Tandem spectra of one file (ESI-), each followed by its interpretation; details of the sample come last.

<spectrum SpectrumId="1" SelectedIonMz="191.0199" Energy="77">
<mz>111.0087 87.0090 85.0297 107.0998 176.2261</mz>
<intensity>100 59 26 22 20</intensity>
<assignment>"C5H3O3- (CH4O4 lost)" "C3H3O3-" "C4H5O2-" "" ""</assignment>
</spectrum>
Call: Tentatively Citric acid, O=C(O)CC(O)(CC(=O)O)C(=O)O or a related isomer (C6H8O7, [M-H]-). It comes off at 15.8 min.
Ranked candidates for C6H8O7 [M-H]-: Citric acid, O=C(O)CC(O)(CC(=O)O)C(=O)O (0.48); 2-(dioxiran-3-ylmethyl)-2-hydroxybutanedioic acid, O=C(O)CC(O)(CC1OO1)C(=O)O (0.12); Glucaro-1,4-lactone, O=C1OC(C(O)C(=O)O)C(O)C1O (0.04); none of these (0.36)

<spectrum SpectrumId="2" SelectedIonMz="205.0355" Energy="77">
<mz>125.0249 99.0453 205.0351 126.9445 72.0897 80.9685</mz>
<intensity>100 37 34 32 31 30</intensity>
<assignment>"C6H5O3- (CH4O4 lost)" "C5H7O2-" "C7H9O7- (precursor)" "" "" ""</assignment>
</spectrum>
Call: [M-H]- of C7H10O7; best candidate, uncertain: 2-methylcitrate, CC(C(=O)O)C(O)(CC(=O)O)C(=O)O. It comes off at 15.8 min.
Ranked candidates for C7H10O7 [M-H]-: 2-methylcitrate, CC(C(=O)O)C(O)(CC(=O)O)C(=O)O (0.51); Homocitric acid, O=C(O)CCC(O)(CC(=O)O)C(=O)O (0.20); 3-(carboxymethyl)-3-hydroxypentanedioic acid, O=C(O)CC(O)(CC(=O)O)CC(=O)O (0.13); none of these (0.16)

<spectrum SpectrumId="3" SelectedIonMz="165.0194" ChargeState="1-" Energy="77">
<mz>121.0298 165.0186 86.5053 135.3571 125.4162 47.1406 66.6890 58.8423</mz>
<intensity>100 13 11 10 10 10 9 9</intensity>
<assignment>"C7H5O2- (CO2 lost)" "C8H5O4- (precursor)" "" "" "" "" "" ""</assignment>
</spectrum>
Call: Likely formula C8H6O4 ([M-H]-, ion C8H5O4-). This scan alone may not settle the call. It comes off at 15.8 min.

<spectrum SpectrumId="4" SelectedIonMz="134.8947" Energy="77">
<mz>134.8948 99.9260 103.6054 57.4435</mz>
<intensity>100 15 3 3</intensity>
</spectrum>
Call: Reads as inorganic or metal-containing ion. This scan alone may not settle the call. It comes off at 15.8 min.

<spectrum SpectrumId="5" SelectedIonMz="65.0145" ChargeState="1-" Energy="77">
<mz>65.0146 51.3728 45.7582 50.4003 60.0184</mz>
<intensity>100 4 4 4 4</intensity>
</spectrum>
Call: Ion formula C3HN2-; adduct and structure open. This scan alone may not settle the call. It comes off at 15.8 min.

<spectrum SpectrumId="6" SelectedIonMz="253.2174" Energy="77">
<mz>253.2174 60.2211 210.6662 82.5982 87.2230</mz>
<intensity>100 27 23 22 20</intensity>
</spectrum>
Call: Ion formula C16H29O2-; adduct and structure open. This scan alone may not settle the call. The spectrum may be mixed. It comes off at 15.8 min.

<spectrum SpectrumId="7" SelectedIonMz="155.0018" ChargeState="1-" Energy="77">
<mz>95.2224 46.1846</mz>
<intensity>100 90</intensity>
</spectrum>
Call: Tentative composition C3H7O5S-. This scan alone may not settle the call. It comes off at 15.8 min.

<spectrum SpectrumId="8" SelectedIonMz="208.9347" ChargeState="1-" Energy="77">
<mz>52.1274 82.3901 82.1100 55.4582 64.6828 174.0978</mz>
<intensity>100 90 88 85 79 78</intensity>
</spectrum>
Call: Tentative composition C5H3Cl2N2OS-. This scan alone may not settle the call. Much of the strong signal is not assigned to this ion. It comes off at 15.8 min.

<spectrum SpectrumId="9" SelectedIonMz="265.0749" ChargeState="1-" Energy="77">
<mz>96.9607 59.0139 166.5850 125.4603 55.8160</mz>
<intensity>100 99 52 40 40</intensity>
<assignment>"HO4S-" "C2H3O2-" "" "" ""</assignment>
</spectrum>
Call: Ion formula C10H17O6S-; adduct and structure open. This scan alone may not settle the call. It comes off at 15.8 min.

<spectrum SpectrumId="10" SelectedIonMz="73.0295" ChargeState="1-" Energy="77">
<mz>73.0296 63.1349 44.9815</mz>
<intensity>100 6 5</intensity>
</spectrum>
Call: Ion formula C3H5O2-; adduct and structure open. This scan alone may not settle the call. It comes off at 15.8 min.

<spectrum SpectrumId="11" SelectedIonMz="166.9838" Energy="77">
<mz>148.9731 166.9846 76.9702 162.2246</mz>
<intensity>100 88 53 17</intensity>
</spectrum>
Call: Reads as inorganic or metal-containing ion. It comes off at 15.8 min.

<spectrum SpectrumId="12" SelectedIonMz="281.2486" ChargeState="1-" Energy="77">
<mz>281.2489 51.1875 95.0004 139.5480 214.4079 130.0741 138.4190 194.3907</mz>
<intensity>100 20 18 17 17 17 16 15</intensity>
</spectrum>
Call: Ion formula C18H33O2-; adduct and structure open. This scan alone may not settle the call. Much of the strong signal is not assigned to this ion. It comes off at 15.8 min.

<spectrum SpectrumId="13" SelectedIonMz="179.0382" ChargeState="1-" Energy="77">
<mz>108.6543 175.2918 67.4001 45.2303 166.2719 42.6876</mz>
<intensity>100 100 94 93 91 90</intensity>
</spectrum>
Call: Reads as inorganic or metal-containing ion. This scan alone may not settle the call. It comes off at 15.8 min.

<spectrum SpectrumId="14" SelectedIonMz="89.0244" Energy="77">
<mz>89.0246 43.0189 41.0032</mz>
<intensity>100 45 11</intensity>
<assignment>"C3H5O3- (precursor)" "C2H3O- (CH2O2 lost)" "C2HO- (CH4O2 lost)"</assignment>
</spectrum>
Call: Ion formula C3H5O3-; adduct and structure open. It comes off at 15.9 min.

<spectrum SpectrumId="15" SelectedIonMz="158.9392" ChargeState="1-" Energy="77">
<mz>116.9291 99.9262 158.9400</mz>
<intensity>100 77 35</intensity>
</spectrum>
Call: Reads as metal adduct ion. This scan alone may not settle the call. It comes off at 15.9 min.

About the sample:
Organism: Escherichia coli
MS platform: Thermo Orbitrap Exploris 240
Sample metadata: time: 4 h; strain: clinical isolate; dose: 4x MIC; material: bacterial cell pellet
Study: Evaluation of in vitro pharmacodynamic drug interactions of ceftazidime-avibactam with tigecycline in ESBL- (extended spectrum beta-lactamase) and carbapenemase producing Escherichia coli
